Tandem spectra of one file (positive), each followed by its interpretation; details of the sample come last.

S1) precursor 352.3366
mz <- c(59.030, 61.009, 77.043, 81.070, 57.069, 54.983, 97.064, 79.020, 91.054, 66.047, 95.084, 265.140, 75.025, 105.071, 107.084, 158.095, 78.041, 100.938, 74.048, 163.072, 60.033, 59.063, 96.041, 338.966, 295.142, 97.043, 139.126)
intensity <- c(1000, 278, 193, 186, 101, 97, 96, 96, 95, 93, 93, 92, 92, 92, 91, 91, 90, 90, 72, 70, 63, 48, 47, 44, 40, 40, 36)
Small ions: 107.084 C8H11+, 95.084 C7H11+, 91.054 C7H7+, 81.070 C6H9+, 57.069 C4H9+. Elutes at 1808 s.

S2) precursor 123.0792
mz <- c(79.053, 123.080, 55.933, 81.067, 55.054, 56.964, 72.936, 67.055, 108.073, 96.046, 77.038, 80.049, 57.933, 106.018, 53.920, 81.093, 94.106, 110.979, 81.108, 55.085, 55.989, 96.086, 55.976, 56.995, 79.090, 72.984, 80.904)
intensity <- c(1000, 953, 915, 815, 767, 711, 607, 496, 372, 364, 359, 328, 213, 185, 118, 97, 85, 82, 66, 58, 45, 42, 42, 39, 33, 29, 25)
Ion formula C8H11O+; adduct and structure open. Much of the strong signal is not assigned to this ion. Elutes at 1813 s.

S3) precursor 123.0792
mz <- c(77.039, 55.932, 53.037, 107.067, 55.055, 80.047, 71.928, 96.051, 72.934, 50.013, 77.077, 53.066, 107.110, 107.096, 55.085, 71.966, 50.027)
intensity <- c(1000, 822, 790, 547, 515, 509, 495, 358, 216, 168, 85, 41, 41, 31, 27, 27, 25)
Likely formula C8H10O ([M+H]+, ion C8H11O+). Much of the strong signal is not assigned to this ion. Elutes at 1814 s.

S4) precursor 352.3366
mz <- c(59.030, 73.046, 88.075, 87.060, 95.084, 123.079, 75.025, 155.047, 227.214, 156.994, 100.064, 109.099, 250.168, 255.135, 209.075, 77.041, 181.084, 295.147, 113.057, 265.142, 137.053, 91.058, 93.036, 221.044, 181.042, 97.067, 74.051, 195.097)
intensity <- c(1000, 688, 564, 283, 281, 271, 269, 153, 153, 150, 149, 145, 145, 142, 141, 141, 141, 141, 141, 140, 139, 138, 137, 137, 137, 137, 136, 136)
Small ions: 95.084 C7H11+, 88.075 C4H10NO+. Elutes at 1820 s.

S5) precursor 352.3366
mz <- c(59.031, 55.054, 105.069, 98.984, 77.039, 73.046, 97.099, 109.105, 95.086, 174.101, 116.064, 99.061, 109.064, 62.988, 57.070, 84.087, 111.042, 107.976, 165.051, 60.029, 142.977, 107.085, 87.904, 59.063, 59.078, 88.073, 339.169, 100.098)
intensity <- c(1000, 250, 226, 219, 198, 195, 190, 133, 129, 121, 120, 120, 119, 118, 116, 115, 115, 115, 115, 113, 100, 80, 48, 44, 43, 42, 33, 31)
Small ions: 109.064 C7H9O+, 107.085 C8H11+, 105.069 C8H9+, 95.086 C7H11+, 57.070 C4H9+, 55.054 C4H7+. Elutes at 1821 s.

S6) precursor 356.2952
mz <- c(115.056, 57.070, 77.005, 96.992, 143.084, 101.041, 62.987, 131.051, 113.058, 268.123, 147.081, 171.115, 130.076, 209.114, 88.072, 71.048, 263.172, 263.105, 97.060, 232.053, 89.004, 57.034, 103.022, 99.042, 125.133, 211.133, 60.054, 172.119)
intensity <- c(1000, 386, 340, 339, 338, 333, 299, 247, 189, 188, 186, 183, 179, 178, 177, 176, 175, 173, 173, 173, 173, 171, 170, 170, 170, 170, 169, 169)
Ranked ion formulas (unconfirmed): C21H42NOS+ (score 0.51, explains 51%). Top candidate: [M+H]+ of C21H41NOS. If C21H42NOS+: fragment formulas: 131.051 C6H11OS+, 115.056 C6H11S+, 101.041 C5H9S+, 89.004 C3H5OS+, 77.005 C2H5OS+, 71.048 C4H7O+, 57.070 C4H9+. Elutes at 1826 s.

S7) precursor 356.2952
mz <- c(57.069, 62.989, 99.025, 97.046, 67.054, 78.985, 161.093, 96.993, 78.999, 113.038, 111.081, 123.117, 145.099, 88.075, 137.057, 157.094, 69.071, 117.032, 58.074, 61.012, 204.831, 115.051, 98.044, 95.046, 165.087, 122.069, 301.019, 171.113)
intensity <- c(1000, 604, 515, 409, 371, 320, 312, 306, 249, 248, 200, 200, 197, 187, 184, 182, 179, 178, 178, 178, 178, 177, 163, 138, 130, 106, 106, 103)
Small ions: 113.038 C9H5+, 88.075 C4H10NO+, 67.054 C5H7+, 57.069 C4H9+. Ranked ion formulas (unconfirmed): C21H42NOS+ (score 0.40, explains 42%). Elutes at 1827 s.

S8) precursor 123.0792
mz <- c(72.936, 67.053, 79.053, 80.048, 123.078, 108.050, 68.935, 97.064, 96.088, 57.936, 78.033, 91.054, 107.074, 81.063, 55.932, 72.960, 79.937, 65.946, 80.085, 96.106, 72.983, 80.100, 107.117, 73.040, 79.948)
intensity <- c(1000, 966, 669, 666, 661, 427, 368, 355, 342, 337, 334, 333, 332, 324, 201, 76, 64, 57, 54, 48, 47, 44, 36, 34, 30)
Ion formula probably C8H11O+. Much of the strong signal is not assigned to this ion. Elutes at 1832 s.

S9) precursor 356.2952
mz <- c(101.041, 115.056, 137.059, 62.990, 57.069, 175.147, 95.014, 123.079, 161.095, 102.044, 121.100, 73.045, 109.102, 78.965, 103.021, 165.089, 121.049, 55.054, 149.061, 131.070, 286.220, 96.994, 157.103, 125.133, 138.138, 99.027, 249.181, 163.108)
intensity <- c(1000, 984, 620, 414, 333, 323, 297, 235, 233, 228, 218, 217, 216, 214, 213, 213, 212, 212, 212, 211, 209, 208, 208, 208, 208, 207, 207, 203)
Small ions: 131.070 C6H11O3+, 121.100 C9H13+, 57.069 C4H9+, 55.054 C4H7+. Elutes at 1837 s.

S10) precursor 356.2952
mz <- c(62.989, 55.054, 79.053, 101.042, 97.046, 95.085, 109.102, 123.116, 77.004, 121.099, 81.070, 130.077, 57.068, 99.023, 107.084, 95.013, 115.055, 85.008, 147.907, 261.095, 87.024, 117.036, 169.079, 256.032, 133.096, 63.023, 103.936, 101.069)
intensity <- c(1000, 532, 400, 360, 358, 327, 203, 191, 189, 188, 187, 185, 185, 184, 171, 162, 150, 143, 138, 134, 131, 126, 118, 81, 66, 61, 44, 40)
annotation <- c("CH3OS+", "C4H7+", "C6H7+", "C5H9S+", NA, "C7H11+", NA, "C9H15+", NA, "C9H13+", "C6H9+", NA, NA, NA, "C8H11+", NA, NA, NA, NA, NA, NA, "C5H9OS+", NA, NA, NA, "C5H3+", NA, NA)
Ion formula probably C21H42NOS+. Estimated probability 0.57. Elutes at 1838 s.

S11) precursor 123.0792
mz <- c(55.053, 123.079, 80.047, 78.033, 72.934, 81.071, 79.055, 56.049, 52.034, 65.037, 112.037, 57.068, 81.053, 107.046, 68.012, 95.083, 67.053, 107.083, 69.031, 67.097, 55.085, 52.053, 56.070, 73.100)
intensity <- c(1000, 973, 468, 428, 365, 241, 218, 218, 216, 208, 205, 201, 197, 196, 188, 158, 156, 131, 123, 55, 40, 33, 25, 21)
Ion formula C8H11O+; adduct and structure open. Much of the strong signal is not assigned to this ion. Elutes at 1843 s.

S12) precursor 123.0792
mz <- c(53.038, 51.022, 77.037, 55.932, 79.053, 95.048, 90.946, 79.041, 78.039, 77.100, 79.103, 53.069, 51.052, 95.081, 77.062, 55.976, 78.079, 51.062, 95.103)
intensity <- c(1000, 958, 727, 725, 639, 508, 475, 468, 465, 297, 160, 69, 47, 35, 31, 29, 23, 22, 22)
annotation <- c("C4H5+ (C4H6O lost)", "C4H3+ (C4H8O lost)", "C6H5+ (C2H6O lost)", NA, "C6H7+ (C2H4O lost)", "C6H7O+ (C2H4 lost)", NA, NA, NA, NA, NA, NA, NA, NA, NA, NA, NA, NA, NA)
Likely formula C8H10O ([M+H]+, ion C8H11O+). Estimated probability 0.84. Elutes at 1844 s.
Chance of each structure for C8H10O [M+H]+: 2-Ethylphenol, CCc1ccccc1O, p=0.12 | Ethyl phenyl ether, CCOc1ccccc1, p=0.08 | something else, p=0.80

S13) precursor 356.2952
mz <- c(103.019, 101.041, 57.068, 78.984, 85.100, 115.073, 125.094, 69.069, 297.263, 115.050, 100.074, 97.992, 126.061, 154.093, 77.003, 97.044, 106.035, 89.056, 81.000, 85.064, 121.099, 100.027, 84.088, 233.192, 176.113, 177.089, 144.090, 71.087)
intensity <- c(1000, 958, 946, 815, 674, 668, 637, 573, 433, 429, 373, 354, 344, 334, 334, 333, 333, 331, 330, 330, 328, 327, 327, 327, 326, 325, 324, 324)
Small ions: 85.100 C6H13+, 85.064 C5H9O+, 69.069 C5H9+. Elutes at 1849 s.

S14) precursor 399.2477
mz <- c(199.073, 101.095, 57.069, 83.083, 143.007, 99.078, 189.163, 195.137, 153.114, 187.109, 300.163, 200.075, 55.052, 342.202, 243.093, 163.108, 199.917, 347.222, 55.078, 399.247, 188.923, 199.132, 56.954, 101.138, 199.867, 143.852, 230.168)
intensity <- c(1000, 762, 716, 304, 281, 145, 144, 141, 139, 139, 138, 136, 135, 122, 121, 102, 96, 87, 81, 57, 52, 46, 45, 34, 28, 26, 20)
[M+H]+ of C18H39O7P; best candidate, uncertain: Tri(butoxyethyl)phosphate, CCCCOCCOP(=O)(OCCOCCCC)OCCOCCCC. Elutes at 1851 s.

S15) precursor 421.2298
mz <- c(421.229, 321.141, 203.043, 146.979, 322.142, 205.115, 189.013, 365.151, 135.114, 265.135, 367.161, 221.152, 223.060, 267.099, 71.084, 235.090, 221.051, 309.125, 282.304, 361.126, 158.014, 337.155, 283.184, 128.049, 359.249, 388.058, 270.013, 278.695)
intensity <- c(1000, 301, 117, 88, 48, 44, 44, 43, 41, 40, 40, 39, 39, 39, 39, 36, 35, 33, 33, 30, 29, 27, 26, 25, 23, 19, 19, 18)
annotation <- c("precursor", "C12H27NaO6P+", "C6H13NaO4P+", NA, NA, NA, NA, NA, NA, NA, NA, "C14H21O2+", NA, "C10H20O6P+", "C5H11+", NA, NA, NA, NA, NA, NA, NA, "C14H28NaO4+", NA, NA, NA, NA, NA)
[M+Na]+ of C18H39O7P; best candidate, uncertain: Tri(butoxyethyl)phosphate, CCCCOCCOP(=O)(OCCOCCCC)OCCOCCCC. Estimated probability 0.62. Elutes at 1852 s.
Chance of each structure for C18H39O7P [M+Na]+: Tri(butoxyethyl)phosphate, CCCCOCCOP(=O)(OCCOCCCC)OCCOCCCC, p=0.69 | something else, p=0.31

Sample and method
Sample origin: Brachypodium distachyon and Pseudomonas fluorescens
Instrument: 6520 Quadrupole Time-of-Flight LC/MS
Material: plant growth solution
Strain: Bd21 and SBW25
Title: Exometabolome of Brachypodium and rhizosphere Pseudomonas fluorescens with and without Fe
